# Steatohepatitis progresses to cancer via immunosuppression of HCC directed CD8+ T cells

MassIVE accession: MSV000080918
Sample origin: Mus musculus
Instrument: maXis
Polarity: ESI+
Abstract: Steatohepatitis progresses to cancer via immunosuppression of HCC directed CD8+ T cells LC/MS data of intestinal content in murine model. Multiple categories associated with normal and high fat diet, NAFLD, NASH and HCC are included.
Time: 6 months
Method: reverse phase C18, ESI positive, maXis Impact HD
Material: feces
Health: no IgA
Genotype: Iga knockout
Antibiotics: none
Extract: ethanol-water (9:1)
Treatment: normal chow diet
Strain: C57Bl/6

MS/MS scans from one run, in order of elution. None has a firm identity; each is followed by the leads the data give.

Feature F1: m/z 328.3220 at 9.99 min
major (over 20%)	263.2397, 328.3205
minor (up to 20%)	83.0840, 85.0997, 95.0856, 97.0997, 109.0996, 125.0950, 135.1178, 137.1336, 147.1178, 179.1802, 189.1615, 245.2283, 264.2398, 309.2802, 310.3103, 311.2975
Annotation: Composition C20H42NO2+; not identified further. This scan alone may not settle the call.

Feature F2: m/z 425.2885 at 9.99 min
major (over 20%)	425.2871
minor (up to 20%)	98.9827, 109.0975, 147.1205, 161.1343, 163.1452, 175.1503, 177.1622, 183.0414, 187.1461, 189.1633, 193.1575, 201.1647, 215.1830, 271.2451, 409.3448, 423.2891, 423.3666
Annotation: Ion formula probably C22H42NaO6+. This ion alone may not settle the call.

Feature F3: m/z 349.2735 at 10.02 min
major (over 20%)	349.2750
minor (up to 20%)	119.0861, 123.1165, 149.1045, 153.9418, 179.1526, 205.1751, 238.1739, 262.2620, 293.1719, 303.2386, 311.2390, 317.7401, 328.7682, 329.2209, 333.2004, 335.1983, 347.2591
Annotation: Ion formula probably C22H37O3+. This scan alone may not settle the call.

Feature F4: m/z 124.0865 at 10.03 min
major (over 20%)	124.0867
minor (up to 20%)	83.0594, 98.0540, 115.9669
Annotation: Reads as inorganic or metal-containing ion. This scan alone may not settle the call.

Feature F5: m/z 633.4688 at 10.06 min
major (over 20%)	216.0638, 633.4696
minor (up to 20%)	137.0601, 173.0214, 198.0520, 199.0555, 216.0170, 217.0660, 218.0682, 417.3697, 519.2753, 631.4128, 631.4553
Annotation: Ion formula probably C36H66NaO7+. This ion alone may not settle the call.

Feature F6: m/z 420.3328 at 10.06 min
major (over 20%)	171.1374 [C10H19O2+]
minor (up to 20%)	81.0717, 107.0651, 155.0113, 165.0906, 171.0914, 172.1397, 173.1474, 183.0435, 323.6748, 333.2788, 401.3422, 403.3090, 404.3071, 410.3278, 418.2604, 418.3141, 420.3339 [precursor]
Annotation: [M+NH4]+ of C22H42O6; best candidate, uncertain: Triethylene glycol bis(2-ethylhexanoate), CCCCC(CC)C(=O)OCCOCCOCCOC(=O)C(CC)CCCC. This scan alone may not settle the call.
Ranked candidates for C22H42O6 [M+NH4]+: Triethylene glycol bis(2-ethylhexanoate), CCCCC(CC)C(=O)OCCOCCOCCOC(=O)C(CC)CCCC, p=55%; something else, p=45%

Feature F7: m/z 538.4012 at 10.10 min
major (over 20%)	142.0260 [C2H9NO4P+], 397.3824 [C29H49+]
minor (up to 20%)	143.0291, 147.1152, 149.1357, 163.1488, 215.1802, 229.1962, 239.1300, 300.2907, 301.2892, 398.3767 [C28H48N+], 399.3888, 535.3019, 535.3521, 536.3098, 536.3727, 536.4232
Annotation: Ion C31H57NO4P+, likely [M+H]+ of C31H56NO4P; structure open. Class: Steroids and steroid derivatives.
Ranked candidates for C31H56NO4P [M+H]+: CCC(CCC(C)C1CCC2C3CC=C4CC(OP(=O)(O)OCCN)CCC4(C)C3CCC12C)C(C)C, p=30%; something else, p=70%

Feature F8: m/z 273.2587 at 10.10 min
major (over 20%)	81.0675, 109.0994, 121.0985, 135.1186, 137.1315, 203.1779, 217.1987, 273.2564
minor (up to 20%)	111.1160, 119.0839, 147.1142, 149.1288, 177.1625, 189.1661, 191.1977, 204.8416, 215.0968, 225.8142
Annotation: Composition C20H33+; not identified further. Much of the strong signal is not assigned to this ion.

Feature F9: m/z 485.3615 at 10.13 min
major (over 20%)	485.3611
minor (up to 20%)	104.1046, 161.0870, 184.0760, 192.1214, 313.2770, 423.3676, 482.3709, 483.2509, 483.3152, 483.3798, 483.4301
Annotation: Composition C29H50NaO4+; not identified further. This ion alone may not settle the call.

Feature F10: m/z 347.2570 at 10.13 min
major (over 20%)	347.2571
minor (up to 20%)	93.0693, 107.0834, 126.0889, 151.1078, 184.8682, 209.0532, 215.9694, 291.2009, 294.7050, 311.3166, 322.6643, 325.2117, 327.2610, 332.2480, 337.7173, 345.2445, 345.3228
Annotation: Ion formula probably C20H36NaO3+. This scan alone may not settle the call.

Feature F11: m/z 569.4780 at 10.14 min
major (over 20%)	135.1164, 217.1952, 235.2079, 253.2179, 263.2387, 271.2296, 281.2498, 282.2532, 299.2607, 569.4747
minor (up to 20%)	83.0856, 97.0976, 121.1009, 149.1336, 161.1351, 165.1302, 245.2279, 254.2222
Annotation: By mass alone: 135.1164 C10H15+, 121.1009 C9H13+, 83.0856 C6H11+. Formula: undetermined. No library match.

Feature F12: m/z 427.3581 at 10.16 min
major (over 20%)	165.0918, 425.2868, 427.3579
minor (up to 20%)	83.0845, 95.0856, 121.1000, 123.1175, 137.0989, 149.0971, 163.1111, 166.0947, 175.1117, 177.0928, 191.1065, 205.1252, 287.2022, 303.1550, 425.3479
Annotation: Ion C29H47O2+, likely [M+H]+ of C29H46O2; structure open.

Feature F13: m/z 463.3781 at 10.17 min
major (over 20%)	165.0910 [C10H13O2+], 427.3581 [C29H47O2+]
minor (up to 20%)	83.0828, 149.0957, 163.1105 [C11H15O+], 166.0929, 177.0907 [C11H13O2+], 191.1078, 201.1248, 203.1131, 205.1234, 219.1374, 231.1411, 345.2744, 428.3605, 429.3656, 445.3668 [C29H49O3+], 461.3239
Annotation: Composition C29H51O4+; not identified further. This scan alone may not settle the call.

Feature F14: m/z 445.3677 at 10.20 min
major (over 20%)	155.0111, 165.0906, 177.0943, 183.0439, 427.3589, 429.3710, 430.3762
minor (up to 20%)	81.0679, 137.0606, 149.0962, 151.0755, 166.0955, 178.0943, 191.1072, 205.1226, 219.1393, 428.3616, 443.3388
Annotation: Composition C29H49O3+; not identified further. This scan alone may not settle the call.

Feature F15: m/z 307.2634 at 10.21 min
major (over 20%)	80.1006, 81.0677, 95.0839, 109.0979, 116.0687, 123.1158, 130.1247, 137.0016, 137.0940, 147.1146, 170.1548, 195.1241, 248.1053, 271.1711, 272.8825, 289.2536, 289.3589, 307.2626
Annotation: Composition C20H35O2+; not identified further. This scan alone may not settle the call. Much of the strong signal is not assigned to this ion.

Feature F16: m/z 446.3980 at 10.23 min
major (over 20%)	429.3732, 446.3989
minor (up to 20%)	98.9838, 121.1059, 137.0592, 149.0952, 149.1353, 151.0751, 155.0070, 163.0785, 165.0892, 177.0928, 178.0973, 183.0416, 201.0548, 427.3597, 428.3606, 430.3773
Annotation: Formula: undetermined. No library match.

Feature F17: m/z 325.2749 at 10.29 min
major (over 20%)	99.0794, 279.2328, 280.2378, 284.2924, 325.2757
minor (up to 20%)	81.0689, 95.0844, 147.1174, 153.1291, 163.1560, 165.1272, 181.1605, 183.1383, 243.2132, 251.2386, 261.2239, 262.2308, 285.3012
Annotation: Composition C20H37O3+; not identified further. This scan alone may not settle the call.

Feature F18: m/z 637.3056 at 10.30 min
major (over 20%)	337.0249 [C18H10O5P+], 393.0877, 525.1790 [C25H35O8P2+], 581.2427 [C29H43O8P2+], 582.2474, 637.3071 [precursor]
minor (up to 20%)	147.1172 [C11H15+], 151.0167, 163.0152, 175.0138, 239.0481, 260.9965, 338.0265, 394.0912, 469.1210, 526.1847, 583.2429, 635.4778
Annotation: Ion formula probably C33H51O8P2+.
Ranked candidates for C33H50O8P2 [M+H]+: CC(C)(C)c1ccc(OP2(=O)OCC3(CO2)COP(=O)(Oc2ccc(C(C)(C)C)cc2C(C)(C)C)OC3)c(C(C)(C)C)c1, p=47%; something else, p=53%

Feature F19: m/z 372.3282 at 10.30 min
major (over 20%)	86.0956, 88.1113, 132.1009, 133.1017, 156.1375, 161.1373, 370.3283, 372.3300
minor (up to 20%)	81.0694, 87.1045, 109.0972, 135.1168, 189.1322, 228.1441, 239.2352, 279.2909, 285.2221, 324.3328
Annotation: By mass alone: 135.1168 C10H15+, 88.1113 C5H14N+, 86.0956 C5H12N+, 81.0694 C6H9+. Often a marker: 86.0956 (leucine or isoleucine immonium); isomers are possible. Formula: undetermined. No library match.

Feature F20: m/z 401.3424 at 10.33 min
major (over 20%)	137.0595 [C8H9O2+], 177.0918
minor (up to 20%)	109.0632, 111.1147, 125.1324 [C9H17+], 138.0636, 151.0740, 163.0746 [C10H11O2+], 165.0894, 166.0901, 178.0961, 181.1931, 191.1082, 205.1201, 261.1827, 319.2603, 399.3288, 401.3428 [precursor]
Annotation: Composition C27H45O2+; not identified further. This scan alone may not settle the call.

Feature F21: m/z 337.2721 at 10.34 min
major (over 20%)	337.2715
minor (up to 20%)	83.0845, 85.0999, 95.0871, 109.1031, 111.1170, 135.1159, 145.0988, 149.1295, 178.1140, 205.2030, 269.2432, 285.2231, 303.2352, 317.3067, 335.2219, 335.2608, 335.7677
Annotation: By mass alone: 111.1170 C8H15+. Formula: undetermined. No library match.

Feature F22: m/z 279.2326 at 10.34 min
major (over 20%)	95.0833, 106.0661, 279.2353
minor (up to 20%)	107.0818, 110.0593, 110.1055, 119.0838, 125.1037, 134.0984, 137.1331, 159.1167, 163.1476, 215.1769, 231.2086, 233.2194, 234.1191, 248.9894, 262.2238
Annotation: By mass alone: 163.1476 C12H19+. Formula: undetermined. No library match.

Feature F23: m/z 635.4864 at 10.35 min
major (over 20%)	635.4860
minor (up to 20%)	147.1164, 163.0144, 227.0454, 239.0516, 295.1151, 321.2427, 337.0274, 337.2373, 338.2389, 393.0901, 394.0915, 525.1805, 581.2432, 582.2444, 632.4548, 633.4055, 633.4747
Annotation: Ion formula probably C36H68NaO7+.

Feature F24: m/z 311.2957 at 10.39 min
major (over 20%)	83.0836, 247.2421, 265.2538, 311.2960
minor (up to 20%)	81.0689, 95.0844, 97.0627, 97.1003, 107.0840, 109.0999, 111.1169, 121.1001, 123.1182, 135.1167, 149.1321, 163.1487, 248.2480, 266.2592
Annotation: By mass alone: 111.1169 C8H15+. Formula: undetermined. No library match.

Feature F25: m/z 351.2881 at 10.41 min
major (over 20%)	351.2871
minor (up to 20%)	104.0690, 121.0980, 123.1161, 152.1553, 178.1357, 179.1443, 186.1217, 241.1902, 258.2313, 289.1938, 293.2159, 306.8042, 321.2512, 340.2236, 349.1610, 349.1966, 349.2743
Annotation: Composition C20H40NaO3+; not identified further. This ion alone may not settle the call.
